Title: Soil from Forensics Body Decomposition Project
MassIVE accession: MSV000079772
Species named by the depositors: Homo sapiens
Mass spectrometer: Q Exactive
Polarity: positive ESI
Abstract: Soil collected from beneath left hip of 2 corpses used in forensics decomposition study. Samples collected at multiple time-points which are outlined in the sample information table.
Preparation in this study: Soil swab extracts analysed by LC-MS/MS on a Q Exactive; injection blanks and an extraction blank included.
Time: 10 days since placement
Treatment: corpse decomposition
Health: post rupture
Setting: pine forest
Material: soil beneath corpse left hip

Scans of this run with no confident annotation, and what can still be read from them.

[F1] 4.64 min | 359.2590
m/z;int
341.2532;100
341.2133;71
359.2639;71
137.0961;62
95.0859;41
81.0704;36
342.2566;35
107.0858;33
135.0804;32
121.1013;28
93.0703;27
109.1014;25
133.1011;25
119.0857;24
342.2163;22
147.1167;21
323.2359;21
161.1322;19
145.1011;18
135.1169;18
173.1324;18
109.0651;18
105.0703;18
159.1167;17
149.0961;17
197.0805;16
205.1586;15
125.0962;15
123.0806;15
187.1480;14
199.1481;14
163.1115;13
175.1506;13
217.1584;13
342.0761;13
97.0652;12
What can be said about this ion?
Low-mass fragments fit 173.1324 C13H17+, 161.1322 C12H17+, 119.0857 C9H11+, 109.1014 C8H13+, 107.0858 C8H11+, 105.0703 C8H9+, 95.0859 C7H11+, 93.0703 C7H9+, 81.0704 C6H9+. No formula scored well. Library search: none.

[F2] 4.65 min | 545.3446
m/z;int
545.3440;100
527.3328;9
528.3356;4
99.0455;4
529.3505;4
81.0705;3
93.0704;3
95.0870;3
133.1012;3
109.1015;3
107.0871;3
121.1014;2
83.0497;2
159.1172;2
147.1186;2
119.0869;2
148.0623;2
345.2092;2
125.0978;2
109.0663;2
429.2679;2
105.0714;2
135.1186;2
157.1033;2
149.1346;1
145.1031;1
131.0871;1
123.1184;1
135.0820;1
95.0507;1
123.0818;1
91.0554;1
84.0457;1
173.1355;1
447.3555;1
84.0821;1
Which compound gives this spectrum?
Low-mass fragments fit 109.1015 C8H13+, 93.0704 C7H9+, 91.0554 C7H7+, 83.0497 C5H7O+, 81.0705 C6H9+. No formula scored well. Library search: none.

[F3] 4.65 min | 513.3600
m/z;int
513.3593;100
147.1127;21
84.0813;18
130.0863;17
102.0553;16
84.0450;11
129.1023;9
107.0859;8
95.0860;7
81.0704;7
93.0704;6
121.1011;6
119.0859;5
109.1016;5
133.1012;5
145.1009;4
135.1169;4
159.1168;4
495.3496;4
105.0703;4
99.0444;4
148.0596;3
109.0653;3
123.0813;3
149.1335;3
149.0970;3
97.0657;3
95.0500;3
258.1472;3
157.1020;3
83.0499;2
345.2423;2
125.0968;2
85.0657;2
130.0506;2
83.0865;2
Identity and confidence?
Mass differences fit H2O to 495.3496. Low-mass fragments fit 157.1020 C12H13+, 149.1335 C11H17+, 149.0970 C10H13O+, 130.0506 C5H8NO3+, 125.0968 C8H13O+, 123.0813 C8H11O+, 119.0859 C9H11+, 109.1016 C8H13+, 107.0859 C8H11+, 105.0703 C8H9+, 102.0553 C4H8NO2+, 97.0657 C6H9O+, 95.0860 C7H11+, 95.0500 C6H7O+, 93.0704 C7H9+, 85.0657 C5H9O+, 84.0813 C5H10N+, 84.0450 C4H6NO+, 83.0865 C6H11+, 83.0499 C5H7O+, 81.0704 C6H9+. Possible markers: 84.0813 (lysine or pipecolate immonium), 84.0450 (glutamate or glutamine fragment). No formula scored well. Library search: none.

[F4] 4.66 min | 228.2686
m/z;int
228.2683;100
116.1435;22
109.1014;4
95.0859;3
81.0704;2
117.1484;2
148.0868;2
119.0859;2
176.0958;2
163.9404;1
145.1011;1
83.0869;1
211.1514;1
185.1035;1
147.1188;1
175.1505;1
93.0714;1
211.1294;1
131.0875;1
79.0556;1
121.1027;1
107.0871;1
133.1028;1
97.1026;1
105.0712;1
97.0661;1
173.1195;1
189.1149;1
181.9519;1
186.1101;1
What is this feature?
Composition C15H34N+; not identified further. Class: Organonitrogen compounds. A better scan would help confirm this. Estimated probability 0.95.
Peaks: 116.1435 = C7H18N+; 228.2683 = C15H34N+ precursor

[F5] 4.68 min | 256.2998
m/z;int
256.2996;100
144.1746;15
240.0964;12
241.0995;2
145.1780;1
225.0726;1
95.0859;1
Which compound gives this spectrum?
Composition C17H38N+; not identified further.

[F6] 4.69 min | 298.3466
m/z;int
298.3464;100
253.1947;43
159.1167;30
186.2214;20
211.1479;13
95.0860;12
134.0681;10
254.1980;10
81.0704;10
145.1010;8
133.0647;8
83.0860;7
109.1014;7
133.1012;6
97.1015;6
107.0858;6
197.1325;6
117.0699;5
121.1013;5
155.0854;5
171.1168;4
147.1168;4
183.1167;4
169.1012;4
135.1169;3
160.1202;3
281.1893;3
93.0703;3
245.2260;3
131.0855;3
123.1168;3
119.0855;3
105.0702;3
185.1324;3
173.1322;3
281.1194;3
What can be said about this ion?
Composition C20H44N+; not identified further.

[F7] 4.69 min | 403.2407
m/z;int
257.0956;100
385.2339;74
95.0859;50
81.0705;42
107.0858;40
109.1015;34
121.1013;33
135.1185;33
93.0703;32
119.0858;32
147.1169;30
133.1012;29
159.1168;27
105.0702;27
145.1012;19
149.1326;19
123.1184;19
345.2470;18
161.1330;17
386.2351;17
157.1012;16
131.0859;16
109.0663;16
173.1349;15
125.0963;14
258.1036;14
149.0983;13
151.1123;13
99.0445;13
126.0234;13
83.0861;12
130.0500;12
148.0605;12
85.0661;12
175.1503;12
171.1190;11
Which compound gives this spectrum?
Low-mass fragments fit 161.1330 C12H17+, 157.1012 C12H13+, 149.1326 C11H17+, 131.0859 C10H11+, 130.0500 C5H8NO3+, 119.0858 C9H11+, 109.1015 C8H13+, 107.0858 C8H11+, 105.0702 C8H9+, 95.0859 C7H11+, 93.0703 C7H9+, 83.0861 C6H11+, 81.0705 C6H9+. No formula scored well. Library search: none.

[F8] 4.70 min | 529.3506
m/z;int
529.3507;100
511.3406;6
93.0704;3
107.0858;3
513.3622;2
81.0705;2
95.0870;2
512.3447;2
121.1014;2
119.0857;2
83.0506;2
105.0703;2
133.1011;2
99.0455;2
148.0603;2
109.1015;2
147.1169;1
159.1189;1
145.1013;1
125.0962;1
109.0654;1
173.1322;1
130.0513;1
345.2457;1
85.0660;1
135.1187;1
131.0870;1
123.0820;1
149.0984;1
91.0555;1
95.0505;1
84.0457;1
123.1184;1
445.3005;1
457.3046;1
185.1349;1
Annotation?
Ion formula probably C32H49O6+. Another ion of the same compound would help confirm this. Estimated probability 0.70.
Peaks: 81.0705 = C6H9+; 85.0660 = C5H9O+; 91.0555 = C7H7+; 93.0704 = C7H9+; 105.0703 = C8H9+; 107.0858 = C8H11+; 109.0654 = C7H9O+; 109.1015 = C8H13+; 119.0857 = C9H11+; 125.0962 = C8H13O+; 173.1322 = C13H17+; 511.3406 = C32H47O5+; 529.3507 = C32H49O6+ precursor

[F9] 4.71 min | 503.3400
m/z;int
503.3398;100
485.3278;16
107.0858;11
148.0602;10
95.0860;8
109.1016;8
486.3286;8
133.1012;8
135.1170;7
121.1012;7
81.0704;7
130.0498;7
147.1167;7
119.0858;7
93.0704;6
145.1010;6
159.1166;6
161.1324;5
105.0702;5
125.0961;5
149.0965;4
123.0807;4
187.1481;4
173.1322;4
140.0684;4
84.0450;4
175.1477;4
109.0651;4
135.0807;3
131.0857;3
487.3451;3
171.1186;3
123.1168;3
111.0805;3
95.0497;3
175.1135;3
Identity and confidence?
Low-mass fragments fit 173.1322 C13H17+, 161.1324 C12H17+, 131.0857 C10H11+, 130.0498 C5H8NO3+, 123.1168 C9H15+, 119.0858 C9H11+, 109.1016 C8H13+, 107.0858 C8H11+, 105.0702 C8H9+, 95.0860 C7H11+, 95.0497 C6H7O+, 93.0704 C7H9+, 84.0450 C4H6NO+, 81.0704 C6H9+. Possible markers: 84.0450 (glutamate or glutamine fragment). No formula scored well. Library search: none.

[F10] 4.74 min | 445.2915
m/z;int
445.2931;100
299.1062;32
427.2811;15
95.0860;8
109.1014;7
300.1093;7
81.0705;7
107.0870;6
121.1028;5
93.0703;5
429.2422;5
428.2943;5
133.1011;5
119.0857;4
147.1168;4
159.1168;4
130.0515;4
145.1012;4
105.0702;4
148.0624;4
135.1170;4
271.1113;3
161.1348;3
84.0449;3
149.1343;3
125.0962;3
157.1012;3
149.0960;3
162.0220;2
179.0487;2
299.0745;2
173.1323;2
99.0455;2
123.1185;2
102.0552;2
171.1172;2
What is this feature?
Mass differences fit H2O to 427.2811. Low-mass fragments fit 173.1323 C13H17+, 171.1172 C13H15+, 157.1012 C12H13+, 119.0857 C9H11+, 109.1014 C8H13+, 105.0702 C8H9+, 102.0552 C4H8NO2+, 95.0860 C7H11+, 93.0703 C7H9+, 84.0449 C4H6NO+, 81.0705 C6H9+. No formula scored well. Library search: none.

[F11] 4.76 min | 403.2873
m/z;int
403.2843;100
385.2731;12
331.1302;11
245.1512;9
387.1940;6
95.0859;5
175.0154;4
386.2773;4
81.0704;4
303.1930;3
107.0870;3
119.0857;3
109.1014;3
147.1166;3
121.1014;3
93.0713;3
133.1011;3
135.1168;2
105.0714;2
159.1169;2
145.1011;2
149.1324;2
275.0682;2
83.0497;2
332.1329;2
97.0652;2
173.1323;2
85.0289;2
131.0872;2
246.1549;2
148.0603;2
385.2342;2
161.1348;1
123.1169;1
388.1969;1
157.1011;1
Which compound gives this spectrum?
Low-mass fragments fit 173.1323 C13H17+, 157.1011 C12H13+, 149.1324 C11H17+, 123.1169 C9H15+, 119.0857 C9H11+, 109.1014 C8H13+, 95.0859 C7H11+, 85.0289 C4H5O2+, 83.0497 C5H7O+, 81.0704 C6H9+. No formula scored well. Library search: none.

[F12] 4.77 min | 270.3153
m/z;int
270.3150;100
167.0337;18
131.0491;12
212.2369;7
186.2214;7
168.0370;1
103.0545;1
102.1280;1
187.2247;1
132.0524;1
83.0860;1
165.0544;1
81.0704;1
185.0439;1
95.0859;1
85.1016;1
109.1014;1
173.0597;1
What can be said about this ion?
Ion formula probably C18H40N+.

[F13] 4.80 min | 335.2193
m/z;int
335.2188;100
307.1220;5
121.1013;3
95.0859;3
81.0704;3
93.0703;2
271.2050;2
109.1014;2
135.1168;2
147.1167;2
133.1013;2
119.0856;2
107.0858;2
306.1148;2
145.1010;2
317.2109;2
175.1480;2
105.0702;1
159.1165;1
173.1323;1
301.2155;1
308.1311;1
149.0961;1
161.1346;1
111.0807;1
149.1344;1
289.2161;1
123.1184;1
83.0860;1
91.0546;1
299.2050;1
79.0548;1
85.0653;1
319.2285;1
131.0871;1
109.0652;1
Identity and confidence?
Ion C18H32NaO4+, likely [M+Na]+ of C18H32O4; structure open. A better scan would help confirm this. Estimated probability 0.89.
Peaks: 79.0548 = C6H7+; 81.0704 = C6H9+; 83.0860 = C6H11+; 85.0653 = C5H9O+; 91.0546 = C7H7+; 93.0703 = C7H9+; 95.0859 = C7H11+; 105.0702 = C8H9+; 107.0858 = C8H11+; 109.0652 = C7H9O+; 109.1014 = C8H13+; 111.0807 = C7H11O+; 119.0856 = C9H11+; 149.0961 = C10H13O+; 173.1323 = C13H17+; 175.1480 = C13H19+; 271.2050 = C17H28NaO+; 289.2161 = C17H30NaO2+; 317.2109 = C18H30NaO3+; 335.2188 = C18H32NaO4+ precursor

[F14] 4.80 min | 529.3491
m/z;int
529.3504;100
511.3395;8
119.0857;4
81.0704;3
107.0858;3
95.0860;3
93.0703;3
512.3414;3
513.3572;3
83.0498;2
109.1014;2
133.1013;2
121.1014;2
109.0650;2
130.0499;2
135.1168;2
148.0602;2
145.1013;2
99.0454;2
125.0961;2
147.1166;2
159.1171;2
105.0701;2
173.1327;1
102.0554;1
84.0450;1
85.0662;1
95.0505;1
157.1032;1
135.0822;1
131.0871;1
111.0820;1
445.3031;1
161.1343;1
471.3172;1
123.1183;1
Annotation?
Mass differences fit H2O to 511.3395. Candidate ion formulas, none certain: C27H49N2O8+, score 0.53. The first would be C27H48N2O8 as [M+H]+. If C27H49N2O8+: main product ions: 511.3395 C27H47N2O7+, 173.1327 C13H17+, 148.0602 C5H10NO4+, 130.0499 C5H8NO3+, 125.0961 C8H13O+, 119.0857 C9H11+, 109.1014 C8H13+, 109.0650 C7H9O+, 107.0858 C8H11+, 105.0701 C8H9+, 102.0554 C4H8NO2+, 95.0860 C7H11+, 93.0703 C7H9+, 84.0450 C4H6NO+, 83.0498 C5H7O+, 81.0704 C6H9+. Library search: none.

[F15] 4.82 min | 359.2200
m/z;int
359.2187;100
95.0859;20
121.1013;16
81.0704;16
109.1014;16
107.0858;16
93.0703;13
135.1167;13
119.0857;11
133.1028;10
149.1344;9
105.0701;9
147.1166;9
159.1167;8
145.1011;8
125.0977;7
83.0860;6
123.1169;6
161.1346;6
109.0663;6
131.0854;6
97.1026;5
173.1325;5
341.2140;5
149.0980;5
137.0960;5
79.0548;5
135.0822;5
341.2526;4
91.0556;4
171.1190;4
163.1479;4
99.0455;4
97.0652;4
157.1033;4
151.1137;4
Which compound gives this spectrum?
Low-mass fragments fit 173.1325 C13H17+, 163.1479 C12H19+, 131.0854 C10H11+, 123.1169 C9H15+, 119.0857 C9H11+, 109.1014 C8H13+, 107.0858 C8H11+, 105.0701 C8H9+, 95.0859 C7H11+, 93.0703 C7H9+, 83.0860 C6H11+, 81.0704 C6H9+, 79.0548 C6H7+. No formula scored well. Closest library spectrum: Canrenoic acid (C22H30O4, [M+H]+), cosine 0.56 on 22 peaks; too weak to name it.
